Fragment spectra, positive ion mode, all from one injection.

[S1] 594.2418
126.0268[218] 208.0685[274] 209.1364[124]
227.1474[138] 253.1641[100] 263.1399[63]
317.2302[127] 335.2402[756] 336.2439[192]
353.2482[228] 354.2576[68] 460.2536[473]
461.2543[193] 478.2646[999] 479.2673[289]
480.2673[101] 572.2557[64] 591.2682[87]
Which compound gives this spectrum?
Ion C26H44NO10S2+, likely [M+H]+ of C26H43NO10S2; structure open. Observed at 4.1 min.
Structure candidates for C26H43NO10S2 [M+H]+, most likely first: 4% CC(CCC(=O)NCCS(=O)(=O)O)C1CCC2C3C(=O)CC4CC(OS(=O)(=O)O)CCC4(C)C3CC(O)C12C (in silico); 3% CC(CCC(=O)NCCS(=O)(=O)O)C1CCC2C3C(OS(=O)(=O)O)CC4CC(=O)CCC4(C)C3CC(O)C12C (in silico); 3% CC(CCC(=O)NCCS(=O)(=O)O)C1CCC2C3C(O)CC4CC(=O)CCC4(C)C3CC(OS(=O)(=O)O)C12C (in silico); 90% other
Annotated peaks: 209.1364 C13H21S+; 227.1474 C13H23OS+; 353.2482 C24H33O2+

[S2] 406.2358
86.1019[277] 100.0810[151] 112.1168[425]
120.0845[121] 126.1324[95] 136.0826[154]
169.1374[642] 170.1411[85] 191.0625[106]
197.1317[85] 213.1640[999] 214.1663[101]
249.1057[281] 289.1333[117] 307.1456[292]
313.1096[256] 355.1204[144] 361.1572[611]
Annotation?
Best ion formula, uncertain: C21H32N3O5+. This scan alone may not settle the call. Some main peaks are unassigned, so the spectrum may be mixed. Observed at 4.1 min.

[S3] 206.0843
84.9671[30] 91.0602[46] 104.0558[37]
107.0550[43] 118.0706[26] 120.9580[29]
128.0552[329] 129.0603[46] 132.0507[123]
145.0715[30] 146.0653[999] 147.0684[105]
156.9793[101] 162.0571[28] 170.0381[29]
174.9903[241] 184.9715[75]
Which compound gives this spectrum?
Best ion formula, uncertain: C11H12NO3+. Some main peaks are unassigned, so the spectrum may be mixed. Observed at 3.8 min.

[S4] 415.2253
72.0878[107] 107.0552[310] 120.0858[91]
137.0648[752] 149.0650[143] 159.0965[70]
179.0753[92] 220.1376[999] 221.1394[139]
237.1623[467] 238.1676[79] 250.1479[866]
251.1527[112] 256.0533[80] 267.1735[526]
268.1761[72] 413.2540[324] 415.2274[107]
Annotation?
Ion C23H31N2O5+, likely [M+H]+ of C23H30N2O5; structure open. Some main peaks are unassigned, so the spectrum may be mixed. Observed at 3.9 min.

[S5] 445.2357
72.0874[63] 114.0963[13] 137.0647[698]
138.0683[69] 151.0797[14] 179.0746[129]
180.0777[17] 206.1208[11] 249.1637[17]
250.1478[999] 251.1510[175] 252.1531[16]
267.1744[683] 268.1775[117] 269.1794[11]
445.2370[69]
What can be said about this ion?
[M+H]+ of C24H32N2O6; best candidate, uncertain: JBIR-94, COc1cc(CCC(=O)NCCCCNC(=O)CCc2ccc(O)c(OC)c2)ccc1O. Class: Phenols. Observed at 3.9 min.
Structure candidates for C24H32N2O6 [M+H]+, most likely first: 67% JBIR-94, COc1cc(CCC(=O)NCCCCNC(=O)CCc2ccc(O)c(OC)c2)ccc1O; 33% other

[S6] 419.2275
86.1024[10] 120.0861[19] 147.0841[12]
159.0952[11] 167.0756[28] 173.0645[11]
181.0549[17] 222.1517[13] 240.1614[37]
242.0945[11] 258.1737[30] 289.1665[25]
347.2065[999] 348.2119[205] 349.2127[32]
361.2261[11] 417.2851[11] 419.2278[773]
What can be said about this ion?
Ion C18H36NaO9+, likely [M+Na]+ of C18H36O9; structure open. Observed at 4.0 min.
Structure candidates for C18H36O9 [M+Na]+, most likely first: 6% CCCOCCOCCOCCOCCOCCOCCOCCC(=O)O; 4% O=C(O)CCOCCCOCCCOCCCOCCCOCC(O)CO (in silico); 4% CC(C)OCCOCCOCCOCCOCCOCCOCCC(=O)O; 3% COCCOCCOCCOCCOCCCOCCCOCCC(=O)O (in silico); 83% other

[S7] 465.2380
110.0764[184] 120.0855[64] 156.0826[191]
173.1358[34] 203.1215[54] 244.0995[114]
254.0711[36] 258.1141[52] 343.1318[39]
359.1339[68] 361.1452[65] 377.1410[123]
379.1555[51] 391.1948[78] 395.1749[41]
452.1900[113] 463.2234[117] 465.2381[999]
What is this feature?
Ion C25H34N2NaO5+, likely [M+Na]+ of C25H34N2O5; structure open. This ion alone may not settle the call. Observed at 3.9 min.
Annotated peaks: 156.0826 C11H10N+; 244.0995 C14H14NO3+; 258.1141 C15H16NO3+; 361.1452 C21H22NaO4+ (loss of C4H12N2O); 377.1410 C21H22NaO5+ (loss of C4H12N2); 379.1555 C21H24NaO5+ (loss of C4H10N2); 391.1948 C25H27O4+ (loss of H7N2NaO); 465.2381 C25H34N2NaO5+ (precursor)

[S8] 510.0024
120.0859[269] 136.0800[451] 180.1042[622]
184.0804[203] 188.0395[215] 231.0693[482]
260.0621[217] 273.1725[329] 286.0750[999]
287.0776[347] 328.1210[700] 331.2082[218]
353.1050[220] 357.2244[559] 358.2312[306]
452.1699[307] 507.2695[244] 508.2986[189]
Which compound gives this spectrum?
Formula: undetermined. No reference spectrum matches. Observed at 3.8 min.

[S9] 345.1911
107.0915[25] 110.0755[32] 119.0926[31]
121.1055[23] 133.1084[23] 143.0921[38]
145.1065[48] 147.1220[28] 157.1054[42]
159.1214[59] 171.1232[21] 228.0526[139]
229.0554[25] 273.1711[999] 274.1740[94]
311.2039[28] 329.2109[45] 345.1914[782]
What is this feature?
Best ion formula, uncertain: C21H29O2S+. This scan alone may not settle the call. Observed at 4.0 min.
Structure candidates for C21H28O2S [M+H]+, most likely first: 25% CC(=O)C1CCC2C3CC4SCC5(CCC(=O)C=C45)C3CCC12C; 5% CC(=O)C1CCC2C3CC4=C5CC(=O)CCC5(CS4)C3CCC12C; 70% other
Annotated peaks: 145.1065 C8H17S+; 157.1054 C9H17S+ (loss of C12H12O2); 159.1214 C9H19S+ (loss of C12H10O2); 273.1711 C18H25S+ (loss of C3H4O2); 345.1914 C21H29O2S+ (precursor)

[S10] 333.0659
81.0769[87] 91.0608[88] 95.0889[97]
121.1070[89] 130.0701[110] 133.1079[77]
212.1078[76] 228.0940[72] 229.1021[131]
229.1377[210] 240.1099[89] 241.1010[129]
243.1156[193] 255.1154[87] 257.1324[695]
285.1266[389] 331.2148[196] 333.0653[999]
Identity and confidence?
Best ion formula, uncertain: C12H14N4NaO4S+. This scan alone may not settle the call. Some main peaks are unassigned, so the spectrum may be mixed. Observed at 4.1 min.

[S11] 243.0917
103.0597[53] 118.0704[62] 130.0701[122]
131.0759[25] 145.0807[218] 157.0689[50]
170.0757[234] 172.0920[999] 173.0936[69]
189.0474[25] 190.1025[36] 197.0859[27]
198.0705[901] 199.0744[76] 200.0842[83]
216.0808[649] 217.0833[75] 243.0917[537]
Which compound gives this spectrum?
Likely lumichrome, Cc1cc2nc3[nH]c(=O)[nH]c(=O)c3nc2cc1C (C12H10N4O2, [M+H]+). Some main peaks are unassigned, so the spectrum may be mixed. Observed at 3.8 min.

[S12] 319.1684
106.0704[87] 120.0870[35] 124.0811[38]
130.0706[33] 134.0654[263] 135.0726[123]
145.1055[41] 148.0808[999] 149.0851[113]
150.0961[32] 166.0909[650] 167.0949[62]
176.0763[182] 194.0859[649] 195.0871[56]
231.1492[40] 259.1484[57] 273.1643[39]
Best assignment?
Composition C17H23N2O4+; not identified further. This scan alone may not settle the call. Some main peaks are unassigned, so the spectrum may be mixed. Observed at 4.0 min.

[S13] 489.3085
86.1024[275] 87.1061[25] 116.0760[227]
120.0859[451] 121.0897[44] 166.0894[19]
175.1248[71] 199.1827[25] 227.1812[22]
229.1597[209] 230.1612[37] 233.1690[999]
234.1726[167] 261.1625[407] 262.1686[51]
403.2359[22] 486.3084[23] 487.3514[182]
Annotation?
Ion C26H41N4O5+, likely [M+H]+ of C26H40N4O5; structure open. Some main peaks are unassigned, so the spectrum may be mixed. Observed at 4.1 min.

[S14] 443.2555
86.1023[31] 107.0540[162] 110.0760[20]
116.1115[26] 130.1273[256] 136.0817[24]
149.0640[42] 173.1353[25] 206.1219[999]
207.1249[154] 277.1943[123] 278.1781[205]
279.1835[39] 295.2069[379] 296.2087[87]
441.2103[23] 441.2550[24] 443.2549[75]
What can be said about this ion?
Best ion formula, uncertain: C25H35N2O5+. This scan alone may not settle the call. Some main peaks are unassigned, so the spectrum may be mixed. Observed at 3.9 min.

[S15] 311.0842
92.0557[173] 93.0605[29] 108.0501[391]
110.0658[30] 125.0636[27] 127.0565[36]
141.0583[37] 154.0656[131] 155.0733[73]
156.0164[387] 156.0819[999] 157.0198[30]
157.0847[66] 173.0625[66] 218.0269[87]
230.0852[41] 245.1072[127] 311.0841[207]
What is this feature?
Likely Sulfadimethoxine, COc1cc(NS(=O)(=O)c2ccc(N)cc2)nc(OC)n1 or a close isomer (C12H14N4O4S, [M+H]+). Observed at 4.1 min.
Structure candidates for C12H14N4O4S [M+H]+, most likely first: 36% Sulfadimethoxine, COc1cc(NS(=O)(=O)c2ccc(N)cc2)nc(OC)n1; 11% Sulfadoxine, COc1ncnc(NS(=O)(=O)c2ccc(N)cc2)c1OC; 4% sulphamoprine, COc1cc(OC)nc(NS(=O)(=O)c2ccc(N)cc2)n1; 49% other
Annotated peaks: 156.0819 C11H10N+ (loss of CH5N3O4S); 311.0841 C12H15N4O4S+ (precursor)

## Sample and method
Organism: Mus musculus
MS platform: impact
Preparation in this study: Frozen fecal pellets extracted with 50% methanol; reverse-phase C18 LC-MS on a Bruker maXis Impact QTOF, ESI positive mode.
Material: feces
Infection phase: post
Method: LC-MS C18 positive ESI, maXis Impact
Health: Chagas disease (infected)
Treatment: Trypanosoma cruzi infection (CL+Luc)
Extract: 50% methanol
Latitude and longitude as deposited: 32.84 N, 117.26 W
Time: day 49 post-infection
Keywords: Chagas, fecal, Trypanosoma cruzi
